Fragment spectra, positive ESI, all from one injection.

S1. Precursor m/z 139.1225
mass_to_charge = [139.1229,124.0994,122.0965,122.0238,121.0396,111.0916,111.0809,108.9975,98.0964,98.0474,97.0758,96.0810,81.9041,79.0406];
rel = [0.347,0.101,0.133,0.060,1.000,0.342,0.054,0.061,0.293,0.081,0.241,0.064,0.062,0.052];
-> Ion formula probably C8H15N2+. Elutes at 7.1 min.
Peak assignments: 96.0810: C6H10N+; 97.0758: C5H9N2+; 98.0964: C6H12N+; 111.0916: C6H11N2+; 122.0965: C8H12N+; 139.1229: C8H15N2+ precursor

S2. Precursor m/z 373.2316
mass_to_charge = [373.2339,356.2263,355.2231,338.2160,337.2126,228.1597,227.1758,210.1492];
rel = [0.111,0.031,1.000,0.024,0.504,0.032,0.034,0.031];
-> C18H33N2O6+; most likely C18H32N2O6 as [M+H]+. No structure assigned. Elutes at 6.5 min.
Peak assignments: 337.2126: C18H29N2O4+; 355.2231: C18H31N2O5+; 373.2339: C18H33N2O6+ precursor
Chance of each structure for C18H32N2O6 [M+H]+: O=C(O)CCCCC(=O)NCCCCCCNC(=O)CCCCC(=O)O: 23%; O=C(O)CCCCCNC(=O)CCCCCNC(=O)CCCCC(=O)O (in silico): 13%; none of these: 64%

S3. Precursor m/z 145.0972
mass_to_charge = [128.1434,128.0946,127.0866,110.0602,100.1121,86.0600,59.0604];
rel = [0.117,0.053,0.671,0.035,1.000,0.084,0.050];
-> C6H13N2O2+; most likely C6H12N2O2 as [M+H]+. No structure assigned. Some main peaks are unassigned, so the spectrum may be mixed. Elutes at 5.1 min.

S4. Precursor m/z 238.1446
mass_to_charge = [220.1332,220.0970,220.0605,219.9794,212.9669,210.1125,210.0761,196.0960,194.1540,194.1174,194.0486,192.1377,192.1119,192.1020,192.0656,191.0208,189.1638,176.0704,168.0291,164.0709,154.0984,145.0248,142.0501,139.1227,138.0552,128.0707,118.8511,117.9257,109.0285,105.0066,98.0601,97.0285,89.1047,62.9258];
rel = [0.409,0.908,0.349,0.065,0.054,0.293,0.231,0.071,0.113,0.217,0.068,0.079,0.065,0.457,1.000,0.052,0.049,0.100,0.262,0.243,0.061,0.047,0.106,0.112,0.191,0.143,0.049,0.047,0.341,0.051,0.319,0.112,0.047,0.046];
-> Losses from the precursor: H2O to 220.1332, C2H4 to 210.1125, CO2 to 194.1540, C2H6O to 192.1020. Low-mass fragments fit 142.0501 C6H8NO3+. Elutes at 7.3 min.

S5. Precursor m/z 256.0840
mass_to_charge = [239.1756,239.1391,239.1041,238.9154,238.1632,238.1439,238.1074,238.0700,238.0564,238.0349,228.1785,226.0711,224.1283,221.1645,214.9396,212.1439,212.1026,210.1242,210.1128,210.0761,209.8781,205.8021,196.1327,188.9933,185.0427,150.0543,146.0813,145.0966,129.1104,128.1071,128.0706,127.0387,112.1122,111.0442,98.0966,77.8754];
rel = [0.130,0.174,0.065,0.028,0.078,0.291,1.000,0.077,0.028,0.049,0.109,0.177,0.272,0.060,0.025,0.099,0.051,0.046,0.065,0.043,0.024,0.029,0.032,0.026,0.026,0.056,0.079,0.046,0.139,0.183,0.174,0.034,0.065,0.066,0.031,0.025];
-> Low-mass fragments fit 146.0813 C6H12NO3+, 112.1122 C7H14N+. Elutes at 7.7 min.

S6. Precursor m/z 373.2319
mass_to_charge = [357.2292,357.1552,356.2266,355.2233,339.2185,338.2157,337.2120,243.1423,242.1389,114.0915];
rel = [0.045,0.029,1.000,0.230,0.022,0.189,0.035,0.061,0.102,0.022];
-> Ion formula probably C18H33N2O6+. Some main peaks are unassigned, so the spectrum may be mixed. Elutes at 7.1 min.

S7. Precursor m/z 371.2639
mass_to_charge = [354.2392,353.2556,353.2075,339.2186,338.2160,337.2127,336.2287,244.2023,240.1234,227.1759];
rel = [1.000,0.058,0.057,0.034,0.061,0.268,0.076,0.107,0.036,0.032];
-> Tentatively N'-[6-[(6-amino-6-oxohexanoyl)amino]hexyl]hexanediamide, NC(=O)CCCCC(=O)NCCCCCCNC(=O)CCCCC(N)=O or a related isomer (C18H34N4O4, [M+H]+). Elutes at 7.5 min.
Peak assignments: 244.2023: C12H26N3O2+; 336.2287: C18H30N3O3+; 353.2556: C18H33N4O3+; 354.2392: C18H32N3O4+
Chance of each structure for C18H34N4O4 [M+H]+: N'-[6-[(6-amino-6-oxohexanoyl)amino]hexyl]hexanediamide, NC(=O)CCCCC(=O)NCCCCCCNC(=O)CCCCC(N)=O: 39%; none of these: 61%

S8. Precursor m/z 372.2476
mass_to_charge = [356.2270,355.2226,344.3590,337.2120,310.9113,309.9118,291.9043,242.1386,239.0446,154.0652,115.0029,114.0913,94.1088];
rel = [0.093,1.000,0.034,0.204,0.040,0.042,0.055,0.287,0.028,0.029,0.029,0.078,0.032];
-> Losses from the precursor: NH3 to 355.2226, H2O + NH3 to 337.2120. Tentative formulas, best first: C18H34N3O5+ 0.85. If right, neutral C18H33N3O5, [M+H]+. Assuming C18H34N3O5+: peaks explained: 355.2226 C18H31N2O5+, 337.2120 C18H29N2O4+, 242.1386 C12H20NO4+, 114.0913 C6H12NO+. Elutes at 6.5 min.

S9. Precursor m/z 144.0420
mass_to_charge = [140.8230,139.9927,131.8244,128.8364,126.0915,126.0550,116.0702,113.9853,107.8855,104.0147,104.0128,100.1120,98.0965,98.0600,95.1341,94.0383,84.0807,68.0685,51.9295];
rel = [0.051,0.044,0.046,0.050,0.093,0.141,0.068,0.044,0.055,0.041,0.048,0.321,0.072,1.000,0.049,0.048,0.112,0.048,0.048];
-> Unassigned. Elutes at 6.3 min.

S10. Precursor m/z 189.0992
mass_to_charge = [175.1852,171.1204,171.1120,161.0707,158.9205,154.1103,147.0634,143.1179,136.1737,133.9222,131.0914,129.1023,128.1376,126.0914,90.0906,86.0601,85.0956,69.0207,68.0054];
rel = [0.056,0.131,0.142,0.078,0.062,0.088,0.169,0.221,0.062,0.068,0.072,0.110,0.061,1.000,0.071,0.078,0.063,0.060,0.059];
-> Low-mass fragments fit 90.0906 C4H12NO+, 86.0601 C4H8NO+. Elutes at 7.4 min.

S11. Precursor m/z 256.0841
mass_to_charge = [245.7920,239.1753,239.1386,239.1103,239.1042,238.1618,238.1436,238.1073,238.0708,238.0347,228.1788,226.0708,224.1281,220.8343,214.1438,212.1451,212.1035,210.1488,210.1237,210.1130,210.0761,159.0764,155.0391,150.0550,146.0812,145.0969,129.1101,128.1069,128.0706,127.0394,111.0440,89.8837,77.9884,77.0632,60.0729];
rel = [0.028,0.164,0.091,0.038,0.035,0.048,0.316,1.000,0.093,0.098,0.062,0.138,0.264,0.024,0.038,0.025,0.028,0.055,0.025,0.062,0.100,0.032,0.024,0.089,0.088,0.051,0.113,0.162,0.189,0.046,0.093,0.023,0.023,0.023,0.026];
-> Low-mass fragments fit 146.0812 C6H12NO3+. Elutes at 7.1 min.

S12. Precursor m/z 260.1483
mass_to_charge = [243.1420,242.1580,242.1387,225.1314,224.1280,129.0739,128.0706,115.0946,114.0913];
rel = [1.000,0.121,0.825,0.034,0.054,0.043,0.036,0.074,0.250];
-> C12H22NO5+; most likely C12H21NO5 as [M+H]+. No structure assigned. Some main peaks are unassigned, so the spectrum may be mixed. Elutes at 7.2 min.

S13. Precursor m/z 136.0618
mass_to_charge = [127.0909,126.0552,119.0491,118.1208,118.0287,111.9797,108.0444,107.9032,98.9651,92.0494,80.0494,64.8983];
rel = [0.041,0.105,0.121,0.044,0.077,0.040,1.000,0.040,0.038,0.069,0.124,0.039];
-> Ion formula probably C5H6N5+. The call may need more than this one scan. Elutes at 6.3 min.

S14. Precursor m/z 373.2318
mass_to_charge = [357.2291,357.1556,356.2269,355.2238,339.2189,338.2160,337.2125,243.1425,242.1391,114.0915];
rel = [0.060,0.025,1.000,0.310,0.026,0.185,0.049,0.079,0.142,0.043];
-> Ion formula probably C18H33N2O6+. Some main peaks are unassigned, so the spectrum may be mixed. Elutes at 7.7 min.

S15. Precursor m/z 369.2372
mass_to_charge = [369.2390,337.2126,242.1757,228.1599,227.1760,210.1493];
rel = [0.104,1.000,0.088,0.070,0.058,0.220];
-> C19H33N2O5+; most likely C19H32N2O5 as [M+H]+. No structure assigned. Elutes at 7.6 min.
Peak assignments: 210.1493: C12H20NO2+; 227.1760: C12H23N2O2+; 228.1599: C12H22NO3+; 242.1757: C13H24NO3+; 337.2126: C18H29N2O4+; 369.2390: C19H33N2O5+ precursor

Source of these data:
Source given for the study: environmental samples
Acquired on: LTQ Orbitrap Velos Pro
Study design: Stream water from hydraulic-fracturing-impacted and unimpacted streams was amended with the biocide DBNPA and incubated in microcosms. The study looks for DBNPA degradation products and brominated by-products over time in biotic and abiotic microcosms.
Health: hydraulic fracturing unimpacted
Treatment: DBNPA biocide
Time: day 0
Material: stream water
Microcosm type: abiotic
Setting: West Elk stream
Study: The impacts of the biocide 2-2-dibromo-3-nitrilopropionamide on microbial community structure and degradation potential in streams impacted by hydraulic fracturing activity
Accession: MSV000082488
